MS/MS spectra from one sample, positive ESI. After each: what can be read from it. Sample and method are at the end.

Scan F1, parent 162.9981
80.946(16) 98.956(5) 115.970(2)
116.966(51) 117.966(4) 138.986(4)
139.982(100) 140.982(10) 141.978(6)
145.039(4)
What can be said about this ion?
Likely inorganic or metal-containing ion. Observed at 1.5 min.

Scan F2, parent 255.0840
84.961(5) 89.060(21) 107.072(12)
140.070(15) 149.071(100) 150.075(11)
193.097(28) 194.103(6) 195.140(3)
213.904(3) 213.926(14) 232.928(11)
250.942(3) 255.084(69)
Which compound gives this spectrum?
Best ion formula, uncertain: C10H16NaO6+. Another ion of the same compound would help confirm this. Much of the strong signal is not assigned to this ion. Observed at 1.4 min.

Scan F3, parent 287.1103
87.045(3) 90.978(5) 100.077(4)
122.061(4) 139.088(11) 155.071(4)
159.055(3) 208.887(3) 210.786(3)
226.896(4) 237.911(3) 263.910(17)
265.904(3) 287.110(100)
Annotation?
Likely inorganic or metal-containing ion. A better scan would help confirm this. Observed at 1.5 min.

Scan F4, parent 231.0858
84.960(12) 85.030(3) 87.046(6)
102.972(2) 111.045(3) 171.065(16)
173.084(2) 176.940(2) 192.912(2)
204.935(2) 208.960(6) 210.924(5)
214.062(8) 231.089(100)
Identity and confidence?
Precursor loses C2H4O2 to 171.065, C6H10O4 to 85.030. By mass alone: 87.046 C4H7O2+, 85.030 C4H5O2+. Observed at 1.5 min.

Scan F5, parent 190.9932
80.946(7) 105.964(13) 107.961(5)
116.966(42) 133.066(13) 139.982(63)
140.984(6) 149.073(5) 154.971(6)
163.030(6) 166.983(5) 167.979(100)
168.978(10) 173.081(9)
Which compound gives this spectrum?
Likely inorganic or metal-containing ion. Observed at 1.5 min.

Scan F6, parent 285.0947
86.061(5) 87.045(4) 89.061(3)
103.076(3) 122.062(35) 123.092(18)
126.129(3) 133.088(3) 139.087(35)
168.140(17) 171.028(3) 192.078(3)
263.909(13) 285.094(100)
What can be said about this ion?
Best ion formula, uncertain: C11H18NaO7+. Another ion of the same compound would help confirm this. Much of the strong signal is not assigned to this ion. Observed at 1.7 min.

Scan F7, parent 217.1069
83.050(13)(C5H7O+) 101.060(11)(C5H9O2+) 111.044(48)(C6H7O2+)
129.055(17)(C6H9O3+ loss of C4H8O2) 144.138(7) 155.070(100)
156.074(12) 162.151(17) 170.118(6)
173.081(50)(C8H13O4+ loss of C2H4O) 174.085(7) 194.943(39)
198.116(8) 217.107(78)(precursor)
Annotation?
Best ion formula, uncertain: C10H17O5+. Observed at 1.6 min.

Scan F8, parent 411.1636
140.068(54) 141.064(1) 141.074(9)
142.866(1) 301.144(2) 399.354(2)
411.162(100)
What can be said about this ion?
The ion is C18H28NaO9+. Another ion of the same compound would help confirm this. Observed at 1.6 min.

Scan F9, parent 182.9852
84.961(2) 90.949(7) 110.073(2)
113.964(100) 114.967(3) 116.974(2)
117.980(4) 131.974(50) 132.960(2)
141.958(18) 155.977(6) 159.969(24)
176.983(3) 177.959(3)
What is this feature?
Likely inorganic or metal-containing ion. Observed at 1.4 min.

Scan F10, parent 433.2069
83.050(6)(C5H7O+) 111.044(15)(C6H7O2+) 113.060(2)
127.075(4)(C7H11O2+) 129.055(4)(C6H9O3+) 155.070(100)
156.073(11) 173.081(21)(C8H13O4+) 174.084(2)
199.097(2) 217.107(16)(C10H17O5+) 389.180(7)(C18H29O9+ loss of C2H4O)
390.184(2) 433.206(30)(precursor)
Best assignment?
Tentatively 1,4,7,14,17,20-hexaoxacyclohexacosane-8,13,21,26-tetrone, O=C1CCCCC(=O)OCCOCCOC(=O)CCCCC(=O)OCCOCCO1 (C20H32O10, [M+H]+). Likely class: Carboxylic acids and derivatives. Observed at 1.6 min.
Candidates for C20H32O10 [M+H]+, with the chance of each: 1,4,7,14,17,20-hexaoxacyclohexacosane-8,13,21,26-tetrone, O=C1CCCCC(=O)OCCOCCOC(=O)CCCCC(=O)OCCOCCO1 0.67; not listed 0.33

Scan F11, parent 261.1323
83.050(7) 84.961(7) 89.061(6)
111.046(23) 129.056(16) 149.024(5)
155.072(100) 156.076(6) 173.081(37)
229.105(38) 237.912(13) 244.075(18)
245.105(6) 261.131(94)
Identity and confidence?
Likely magnesium adduct ion: MgC12H19N3O2+. Observed at 1.6 min.

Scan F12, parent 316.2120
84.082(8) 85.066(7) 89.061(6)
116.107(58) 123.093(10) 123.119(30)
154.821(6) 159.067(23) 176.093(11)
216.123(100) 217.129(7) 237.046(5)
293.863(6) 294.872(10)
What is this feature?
Candidate ion formulas, none certain: C16H30NO5+ (76% of fragment height). Top candidate: [M+H]+ of C16H29NO5. Under C16H30NO5+: fragments: 216.123 C10H18NO4+, 176.093 C7H14NO4+, 123.119 C9H15+, 116.107 C6H14NO+, 89.061 C4H9O2+, 85.066 C5H9O+, 84.082 C5H10N+. Observed at 1.5 min.

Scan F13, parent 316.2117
81.070(3) 84.081(5)(C5H10N+) 85.065(4)(C5H9O+)
99.044(4)(C5H7O2+) 102.092(5)(C5H12NO+) 115.039(5)(C5H7O3+)
123.117(5)(C9H15+) 144.065(3) 159.065(23)(C7H11O4+)
176.092(22)(C7H14NO4+) 177.094(2) 216.123(92)(C10H18NO4+)
217.126(12) 316.211(100)(precursor)
Annotation?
Tentatively COC(=O)CCC(=O)OCCN1C(C)(C)CC(O)CC1(C)C (C16H29NO5, [M+H]+). Observed at 1.4 min.
Candidates for C16H29NO5 [M+H]+, with the chance of each: COC(=O)CCC(=O)OCCN1C(C)(C)CC(O)CC1(C)C 0.66; C=C(CC(=O)OC)OOCCN1C(C)(C)CC(O)CC1(C)C 0.06; COC(=O)CCC(=O)OCCN1C(C)(C)CCC(O)C1(C)C 0.03; not listed 0.25

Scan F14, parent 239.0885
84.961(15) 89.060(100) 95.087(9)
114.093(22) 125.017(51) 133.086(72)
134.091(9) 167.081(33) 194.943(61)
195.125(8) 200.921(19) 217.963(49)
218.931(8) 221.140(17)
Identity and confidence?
By mass alone: 95.087 C7H11+, 89.060 C4H9O2+. Possible markers: 89.060 (polyethylene glycol unit). Observed at 1.5 min.

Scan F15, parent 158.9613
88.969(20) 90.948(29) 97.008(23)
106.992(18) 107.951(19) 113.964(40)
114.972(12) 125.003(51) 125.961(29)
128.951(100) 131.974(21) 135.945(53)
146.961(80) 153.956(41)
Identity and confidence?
Likely inorganic or metal-containing ion. Observed at 1.6 min.

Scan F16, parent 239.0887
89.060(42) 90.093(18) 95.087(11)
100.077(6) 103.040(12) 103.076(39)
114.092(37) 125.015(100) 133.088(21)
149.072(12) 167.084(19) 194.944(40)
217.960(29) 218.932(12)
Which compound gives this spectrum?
By mass alone: 95.087 C7H11+, 89.060 C4H9O2+. Possible markers: 89.060 (polyethylene glycol unit). Observed at 1.4 min.

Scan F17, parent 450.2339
83.051(3) 111.046(13)(C6H7O2+) 127.076(3)
140.069(4) 155.070(100) 156.076(10)
173.081(22)(C8H13O4+) 217.111(15) 278.094(3)
389.187(10) 420.502(2) 433.152(4)
433.206(70)(C20H33O10+ loss of NH3) 434.212(20)
What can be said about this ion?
Likely 1,4,7,14,17,20-hexaoxacyclohexacosane-8,13,21,26-tetrone, O=C1CCCCC(=O)OCCOCCOC(=O)CCCCC(=O)OCCOCCO1 (C20H32O10, [M+NH4]+). Likely class: Carboxylic acids and derivatives. Observed at 1.5 min.
Candidates for C20H32O10 [M+NH4]+, with the chance of each: 1,4,7,14,17,20-hexaoxacyclohexacosane-8,13,21,26-tetrone, O=C1CCCCC(=O)OCCOCCOC(=O)CCCCC(=O)OCCOCCO1 0.73; not listed 0.27

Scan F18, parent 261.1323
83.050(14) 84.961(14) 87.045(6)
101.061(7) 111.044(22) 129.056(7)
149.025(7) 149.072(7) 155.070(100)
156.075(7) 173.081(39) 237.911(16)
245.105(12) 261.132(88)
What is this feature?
Likely magnesium adduct ion: MgC12H19N3O2+. Observed at 1.7 min.

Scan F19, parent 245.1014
83.050(2)(C5H7O+) 84.961(3) 85.030(7)(C4H5O2+)
111.045(9)(C6H7O2+) 114.093(8)(C6H12NO+) 123.093(3)(C7H11N2+)
124.088(9) 129.056(3) 155.072(21)
156.075(2) 173.082(3) 187.099(3)(C10H11N4+ loss of H3NaO2)
200.046(9) 245.101(100)(precursor)
Best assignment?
Best ion formula, uncertain: C10H14N4NaO2+. A better scan would help confirm this. Observed at 1.7 min.

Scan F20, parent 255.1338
84.961(5) 89.061(19)(C4H9O2+) 107.071(14)(C4H11O3+)
121.077(5)(C7H9N2+) 140.070(9)(C7H10NO2+) 149.071(100)(C8H9N2O+)
150.074(10) 193.097(29)(C10H13N2O2+ loss of C2H6O2) 194.103(4)
195.140(3) 213.926(7) 231.936(2)
232.932(6)
Which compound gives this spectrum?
[M+H]+ of C12H18N2O4; a weak lead is Cc1ccc(NC(=O)OCCOCCO)cc1N or something close to it. Likely class: Benzene and substituted derivatives. Observed at 1.4 min.
Candidates for C12H18N2O4 [M+H]+, with the chance of each: Cc1ccc(NC(=O)OCCOCCO)cc1N 0.39; Cc1ccc(N)cc1NC(=O)OCCOCCO 0.21; Cc1c(N)cccc1NC(=O)OCCOCCO 0.15; not listed 0.25

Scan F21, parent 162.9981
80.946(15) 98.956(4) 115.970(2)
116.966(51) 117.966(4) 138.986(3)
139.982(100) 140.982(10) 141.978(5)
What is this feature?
Likely inorganic or metal-containing ion. Observed at 1.6 min.

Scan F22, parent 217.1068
83.050(14)(C5H7O+) 101.060(11)(C5H9O2+) 111.044(54)(C6H7O2+)
127.077(7)(C7H11O2+ loss of C3H6O3) 129.055(15)(C6H9O3+ loss of C4H8O2) 155.070(100)
156.074(12) 162.149(9) 173.081(53)(C8H13O4+ loss of C2H4O)
194.943(39) 198.112(8) 199.099(7)(C10H15O4+ loss of H2O)
201.066(7) 217.106(75)(precursor)
What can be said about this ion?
Best ion formula, uncertain: C10H17O5+. Observed at 1.5 min.

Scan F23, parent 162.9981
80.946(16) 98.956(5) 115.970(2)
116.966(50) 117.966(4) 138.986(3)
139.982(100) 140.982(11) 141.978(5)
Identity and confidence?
Likely inorganic or metal-containing ion. Observed at 1.5 min.

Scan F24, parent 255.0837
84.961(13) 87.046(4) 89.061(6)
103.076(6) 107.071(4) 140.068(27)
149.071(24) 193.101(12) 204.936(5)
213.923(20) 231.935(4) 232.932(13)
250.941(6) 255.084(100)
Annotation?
Best ion formula, uncertain: C10H16NaO6+. Another ion of the same compound would help confirm this. Observed at 1.5 min.

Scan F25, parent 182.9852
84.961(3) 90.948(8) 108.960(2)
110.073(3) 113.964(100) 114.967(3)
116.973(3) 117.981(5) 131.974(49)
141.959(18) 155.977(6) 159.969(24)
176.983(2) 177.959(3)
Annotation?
Likely inorganic or metal-containing ion. Observed at 1.7 min.

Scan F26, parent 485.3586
84.082(4) 102.092(100)(C5H12NO+) 103.096(7)
123.118(9)(C9H15+) 128.109(7)(C7H14NO+) 140.069(2)
184.171(5)(C11H22NO+ (piece *C1CC(C)(C)N(CCO)C(C)(C)C1)) 302.196(16)(C15H28NO5+ (piece *OC(=O)CCC(=O)OC1CC(C)(C)N(CCO)C(C)(C)C1)) 485.358(72)(precursor)
What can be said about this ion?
Likely CC1(C)CC(OC(=O)CCC(=O)OC2CC(C)(C)N(CCO)C(C)(C)C2)CC(C)(C)N1CCO (C26H48N2O6, [M+H]+). Likely class: Piperidines. Observed at 1.5 min.
Candidates for C26H48N2O6 [M+H]+, with the chance of each: CC1(C)CC(OC(=O)CCC(=O)OC2CC(C)(C)N(CCO)C(C)(C)C2)CC(C)(C)N1CCO 0.72; CCON1C(C)(C)CC(OC(=O)CCC(=O)OC2CC(C)(C)N(OCC)C(C)(C)C2)CC1(C)C 0.04; not listed 0.24

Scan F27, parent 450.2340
90.046(3) 111.045(11)(C6H7O2+) 129.056(2)
140.071(3) 155.070(93) 156.075(5)
173.081(24)(C8H13O4+) 175.945(3) 217.107(23)(C10H17O5+)
220.928(3) 382.142(3) 389.186(11)(C18H29O9+ loss of C2H7NO)
433.207(100)(C20H33O10+ loss of NH3) 434.208(27)
What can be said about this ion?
Likely 1,4,7,14,17,20-hexaoxacyclohexacosane-8,13,21,26-tetrone, O=C1CCCCC(=O)OCCOCCOC(=O)CCCCC(=O)OCCOCCO1 (C20H32O10, [M+NH4]+). Likely class: Carboxylic acids and derivatives. Observed at 1.6 min.
Candidates for C20H32O10 [M+NH4]+, with the chance of each: 1,4,7,14,17,20-hexaoxacyclohexacosane-8,13,21,26-tetrone, O=C1CCCCC(=O)OCCOCCOC(=O)CCCCC(=O)OCCOCCO1 0.73; not listed 0.27

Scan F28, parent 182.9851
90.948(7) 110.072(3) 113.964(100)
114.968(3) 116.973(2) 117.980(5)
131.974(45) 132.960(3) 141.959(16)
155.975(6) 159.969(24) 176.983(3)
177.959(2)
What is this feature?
Likely inorganic or metal-containing ion. Observed at 1.6 min.

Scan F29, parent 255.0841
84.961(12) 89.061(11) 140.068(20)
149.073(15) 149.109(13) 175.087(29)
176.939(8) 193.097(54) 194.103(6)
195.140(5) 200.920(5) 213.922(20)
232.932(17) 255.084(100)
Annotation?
By mass alone: 89.061 C4H9O2+. Possible markers: 89.061 (polyethylene glycol unit). Observed at 1.7 min.

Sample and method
Species: Homo sapiens
Mass spectrometer: Q Exactive
Preparation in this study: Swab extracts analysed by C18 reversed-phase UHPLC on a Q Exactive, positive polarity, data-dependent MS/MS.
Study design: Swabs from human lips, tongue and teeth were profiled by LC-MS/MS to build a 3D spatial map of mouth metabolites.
Method: C18 RP-UHPLC, Q Exactive, positive mode
Material: mouth swab
Dataset: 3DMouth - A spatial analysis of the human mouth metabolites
